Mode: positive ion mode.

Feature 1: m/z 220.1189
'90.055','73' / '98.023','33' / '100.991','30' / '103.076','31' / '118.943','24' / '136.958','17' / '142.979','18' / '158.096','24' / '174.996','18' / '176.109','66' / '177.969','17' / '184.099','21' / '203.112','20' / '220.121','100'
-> Fragments with one fitting formula: 103.076 C5H11O2+, 90.055 C3H8NO2+. RT = 2.1 min

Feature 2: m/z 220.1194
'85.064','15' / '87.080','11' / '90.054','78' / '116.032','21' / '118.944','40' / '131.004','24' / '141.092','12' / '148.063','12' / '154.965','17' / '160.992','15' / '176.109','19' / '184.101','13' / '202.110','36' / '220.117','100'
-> Fragments with one fitting formula: 141.092 C8H13O2+. RT = 2.2 min

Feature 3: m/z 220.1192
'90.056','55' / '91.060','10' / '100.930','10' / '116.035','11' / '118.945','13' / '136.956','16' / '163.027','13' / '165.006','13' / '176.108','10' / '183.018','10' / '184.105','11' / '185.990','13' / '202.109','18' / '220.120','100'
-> Tentatively pantothenic acid, CC(C)(CO)C(O)C(=O)NCCC(=O)O (C9H17NO5, [M+H]+). RT = 2.3 min

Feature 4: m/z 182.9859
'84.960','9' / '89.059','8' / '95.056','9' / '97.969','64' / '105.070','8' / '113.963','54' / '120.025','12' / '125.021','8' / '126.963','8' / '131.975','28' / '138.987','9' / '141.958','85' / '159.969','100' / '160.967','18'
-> Likely inorganic or metal-containing ion. RT = 2.3 min

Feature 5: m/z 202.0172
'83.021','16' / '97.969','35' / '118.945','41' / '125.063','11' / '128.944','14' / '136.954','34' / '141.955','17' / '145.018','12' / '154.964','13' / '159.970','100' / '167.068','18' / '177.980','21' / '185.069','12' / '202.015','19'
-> Likely inorganic or metal-containing ion. RT = 2.3 min

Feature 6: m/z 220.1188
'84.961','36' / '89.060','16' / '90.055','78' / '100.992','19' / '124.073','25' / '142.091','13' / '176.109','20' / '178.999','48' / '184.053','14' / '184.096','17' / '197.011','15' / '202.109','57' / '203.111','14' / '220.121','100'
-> Mass differences fit 2 H2O to 184.096. Fragments with one fitting formula: 89.060 C4H9O2+. RT = 2.3 min

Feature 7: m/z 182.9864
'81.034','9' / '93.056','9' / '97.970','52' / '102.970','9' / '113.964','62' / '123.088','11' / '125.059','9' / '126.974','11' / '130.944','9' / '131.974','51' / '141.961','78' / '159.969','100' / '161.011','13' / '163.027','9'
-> Likely inorganic or metal-containing ion. RT = 2.3 min

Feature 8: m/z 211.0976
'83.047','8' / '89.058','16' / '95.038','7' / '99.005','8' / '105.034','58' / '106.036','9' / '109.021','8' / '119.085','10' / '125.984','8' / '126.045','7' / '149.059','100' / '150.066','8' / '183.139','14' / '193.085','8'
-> Tentatively 2-(2-Hydroxyethoxy)ethyl benzoate, O=C(OCCOCCO)c1ccccc1 (C11H14O4, [M+H]+). A better scan would help confirm this. RT = 2.3 min.
Assigned peaks: m/z 149.059 C9H9O2+ | m/z 105.034 C7H5O+
Structure candidates for C11H14O4 [M+H]+, most likely first: 2-(2-Hydroxyethoxy)ethyl benzoate, O=C(OCCOCCO)c1ccccc1: 0.69 | something else: 0.31

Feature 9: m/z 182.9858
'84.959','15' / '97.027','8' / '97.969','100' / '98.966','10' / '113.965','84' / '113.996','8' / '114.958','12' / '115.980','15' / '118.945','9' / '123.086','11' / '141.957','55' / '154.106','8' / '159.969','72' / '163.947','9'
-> Likely inorganic or metal-containing ion. RT = 2.3 min

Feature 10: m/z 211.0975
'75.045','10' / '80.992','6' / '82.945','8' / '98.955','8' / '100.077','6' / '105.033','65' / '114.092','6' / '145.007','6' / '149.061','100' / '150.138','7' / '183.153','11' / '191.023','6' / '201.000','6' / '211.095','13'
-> Best ion formula, uncertain: C11H15O4+. RT = 2.3 min

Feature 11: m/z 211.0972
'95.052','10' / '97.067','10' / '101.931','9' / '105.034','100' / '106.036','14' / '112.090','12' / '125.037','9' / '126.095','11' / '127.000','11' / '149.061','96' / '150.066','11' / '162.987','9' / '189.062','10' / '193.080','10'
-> Composition C11H15O4+; not identified further. A better scan would help confirm this. RT = 2.4 min

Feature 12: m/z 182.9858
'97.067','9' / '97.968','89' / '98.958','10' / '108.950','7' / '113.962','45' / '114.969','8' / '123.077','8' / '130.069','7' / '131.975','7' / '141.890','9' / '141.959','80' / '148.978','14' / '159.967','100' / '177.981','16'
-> Likely inorganic or metal-containing ion. RT = 2.4 min

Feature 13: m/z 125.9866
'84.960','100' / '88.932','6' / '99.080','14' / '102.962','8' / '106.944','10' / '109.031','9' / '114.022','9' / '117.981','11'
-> Likely inorganic or metal-containing ion. RT = 2.4 min

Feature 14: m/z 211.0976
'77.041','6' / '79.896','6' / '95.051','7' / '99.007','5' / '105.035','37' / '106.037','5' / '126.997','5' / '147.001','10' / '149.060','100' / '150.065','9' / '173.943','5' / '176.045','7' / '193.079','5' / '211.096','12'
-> [M+H]+ of C11H14O4, probably 2-(2-Hydroxyethoxy)ethyl benzoate, O=C(OCCOCCO)c1ccccc1. A better scan would help confirm this. RT = 2.4 min.
Assigned peaks: m/z 211.096 C11H15O4+ (precursor) | m/z 149.060 C9H9O2+
Structure candidates for C11H14O4 [M+H]+, most likely first: 2-(2-Hydroxyethoxy)ethyl benzoate, O=C(OCCOCCO)c1ccccc1: 0.77 | something else: 0.23

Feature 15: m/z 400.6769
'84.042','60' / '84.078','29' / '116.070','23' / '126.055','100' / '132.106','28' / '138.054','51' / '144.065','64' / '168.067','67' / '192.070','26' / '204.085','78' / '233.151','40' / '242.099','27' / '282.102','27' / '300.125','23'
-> No annotation. RT = 2.4 min

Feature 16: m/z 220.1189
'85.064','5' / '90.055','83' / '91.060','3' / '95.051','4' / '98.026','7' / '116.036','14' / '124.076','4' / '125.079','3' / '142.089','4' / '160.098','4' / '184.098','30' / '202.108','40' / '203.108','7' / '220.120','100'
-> [M+H]+ of C9H17NO5, probably pantothenic acid, CC(C)(CO)C(O)C(=O)NCCC(=O)O. Likely class: Organooxygen compounds. A better scan would help confirm this. RT = 2.4 min.
Assigned peaks: m/z 220.120 C9H18NO5+ (precursor) | m/z 202.108 C9H16NO4+ | m/z 160.098 C7H14NO3+ | m/z 124.076 C7H10NO+ | m/z 90.055 C3H8NO2+
Structure candidates for C9H17NO5 [M+H]+, most likely first: pantothenic acid, CC(C)(CO)C(O)C(=O)NCCC(=O)O: 0.86 | something else: 0.14

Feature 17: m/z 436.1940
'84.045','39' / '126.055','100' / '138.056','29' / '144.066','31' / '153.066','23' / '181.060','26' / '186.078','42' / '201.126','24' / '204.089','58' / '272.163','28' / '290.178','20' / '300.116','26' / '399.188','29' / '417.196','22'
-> Best ion formula, uncertain: C17H30N3O10+. RT = 2.4 min

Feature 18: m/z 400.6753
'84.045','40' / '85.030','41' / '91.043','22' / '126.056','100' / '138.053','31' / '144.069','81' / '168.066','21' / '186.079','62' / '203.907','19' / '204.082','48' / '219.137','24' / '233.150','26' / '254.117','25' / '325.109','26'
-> Fragments with one fitting formula: 168.066 C8H10NO3+. RT = 2.4 min

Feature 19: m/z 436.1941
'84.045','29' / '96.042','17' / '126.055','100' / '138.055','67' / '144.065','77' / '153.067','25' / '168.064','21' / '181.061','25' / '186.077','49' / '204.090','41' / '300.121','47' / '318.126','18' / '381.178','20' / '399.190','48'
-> Best ion formula, uncertain: C17H30N3O10+. RT = 2.4 min.
Assigned peaks: m/z 300.121 C14H20O7+• | m/z 204.090 C11H12N2O2+• | m/z 186.077 C8H12NO4+ | m/z 181.061 C8H9N2O3+ | m/z 153.067 C7H9N2O2+ | m/z 144.065 C6H10NO3+ | m/z 138.055 C7H8NO2+ | m/z 126.055 C6H8NO2+ | m/z 84.045 C4H6NO+

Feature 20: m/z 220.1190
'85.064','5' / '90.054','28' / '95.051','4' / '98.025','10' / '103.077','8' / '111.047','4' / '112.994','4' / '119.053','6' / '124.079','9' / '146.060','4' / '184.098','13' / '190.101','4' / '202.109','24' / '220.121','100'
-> Mass differences fit H2O to 202.109, 2 H2O to 184.098. RT = 2.5 min

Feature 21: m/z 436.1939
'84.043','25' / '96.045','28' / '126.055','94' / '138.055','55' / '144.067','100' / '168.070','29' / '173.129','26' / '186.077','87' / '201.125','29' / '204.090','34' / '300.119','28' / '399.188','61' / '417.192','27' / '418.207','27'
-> Best ion formula, uncertain: C17H30N3O10+. RT = 2.5 min.
Assigned peaks: m/z 300.119 C12H18N3O6+ | m/z 204.090 C11H12N2O2+• | m/z 186.077 C8H12NO4+ | m/z 173.129 C8H17N2O2+ | m/z 138.055 C7H8NO2+ | m/z 126.055 C6H8NO2+ | m/z 96.045 C5H6NO+

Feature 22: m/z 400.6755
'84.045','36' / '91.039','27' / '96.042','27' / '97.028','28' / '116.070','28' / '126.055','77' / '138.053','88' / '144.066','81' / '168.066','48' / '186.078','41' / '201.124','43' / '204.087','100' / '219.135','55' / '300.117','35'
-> Fragments with one fitting formula: 168.066 C8H10NO3+, 144.066 C6H10NO3+, 126.055 C6H8NO2+, 91.039 C3H7O3+, 84.045 C4H6NO+. RT = 2.5 min

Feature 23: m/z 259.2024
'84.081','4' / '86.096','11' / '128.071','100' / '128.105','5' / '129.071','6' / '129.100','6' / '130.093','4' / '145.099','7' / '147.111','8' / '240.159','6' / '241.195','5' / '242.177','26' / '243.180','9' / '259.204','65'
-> C13H27N2O3+; most likely C13H26N2O3 as [M+H]+. No structure assigned. RT = 2.5 min.
Assigned peaks: m/z 259.204 C13H27N2O3+ (precursor) | m/z 242.177 C13H24NO3+ | m/z 129.071 C10H9+ | m/z 128.071 C6H10NO2+ | m/z 86.096 C5H12N+ | m/z 84.081 C5H10N+

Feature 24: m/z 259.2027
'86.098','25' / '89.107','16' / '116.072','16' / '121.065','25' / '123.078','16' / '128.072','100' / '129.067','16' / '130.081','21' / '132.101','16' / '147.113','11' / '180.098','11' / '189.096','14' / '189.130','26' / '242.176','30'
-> Mass differences fit NH3 to 242.176. Fragments with one fitting formula: 147.113 C6H15N2O2+, 89.107 C4H13N2+. RT = 2.5 min

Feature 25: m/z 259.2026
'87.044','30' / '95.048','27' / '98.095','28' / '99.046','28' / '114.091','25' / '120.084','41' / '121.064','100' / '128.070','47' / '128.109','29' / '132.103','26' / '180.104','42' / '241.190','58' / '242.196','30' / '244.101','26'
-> Best ion formula, uncertain: C13H27N2O3+. RT = 2.6 min

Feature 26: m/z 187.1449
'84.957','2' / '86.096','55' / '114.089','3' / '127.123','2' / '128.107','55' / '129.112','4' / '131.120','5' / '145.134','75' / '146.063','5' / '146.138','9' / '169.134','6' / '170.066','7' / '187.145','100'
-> Composition C9H19N2O2+; not identified further. A better scan would help confirm this. RT = 2.6 min.
Assigned peaks: m/z 187.145 C9H19N2O2+ (precursor) | m/z 169.134 C9H17N2O+ | m/z 145.134 C7H17N2O+ | m/z 128.107 C7H14NO+ | m/z 86.096 C5H12N+

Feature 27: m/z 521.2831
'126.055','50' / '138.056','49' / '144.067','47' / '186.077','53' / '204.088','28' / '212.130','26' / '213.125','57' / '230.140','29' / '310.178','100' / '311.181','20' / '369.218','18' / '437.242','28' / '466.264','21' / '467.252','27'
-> Best ion formula, uncertain: C22H41N4O10+. RT = 2.6 min.
Assigned peaks: m/z 467.252 C22H35N4O7+ | m/z 310.178 C17H26O5+• | m/z 204.088 C8H14NO5+ | m/z 186.077 C8H12NO4+ | m/z 144.067 C6H10NO3+ | m/z 138.056 C7H8NO2+ | m/z 126.055 C6H8NO2+

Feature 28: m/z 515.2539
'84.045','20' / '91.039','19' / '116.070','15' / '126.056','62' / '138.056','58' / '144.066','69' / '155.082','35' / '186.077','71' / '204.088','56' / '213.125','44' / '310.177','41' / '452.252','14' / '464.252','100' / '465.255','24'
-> Fragments with one fitting formula: 155.082 C7H11N2O2+, 116.070 C5H10NO2+, 91.039 C3H7O3+, 84.045 C4H6NO+. RT = 2.6 min

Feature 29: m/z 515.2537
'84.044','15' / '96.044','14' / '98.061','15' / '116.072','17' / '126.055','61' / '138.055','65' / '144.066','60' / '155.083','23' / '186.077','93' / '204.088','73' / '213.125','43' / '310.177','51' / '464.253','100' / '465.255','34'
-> Fragments with one fitting formula: 144.066 C6H10NO3+, 138.055 C7H8NO2+, 126.055 C6H8NO2+, 98.061 C5H8NO+. RT = 2.6 min

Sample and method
Sample origin: Homo sapiens
MS platform: maXis
Sample metadata: treatment: antibiotic use: <6 months; extract: 90% ethanol; clinical group: rotavirus vaccine responder; material: stool; cesarean delivery: Yes
Title: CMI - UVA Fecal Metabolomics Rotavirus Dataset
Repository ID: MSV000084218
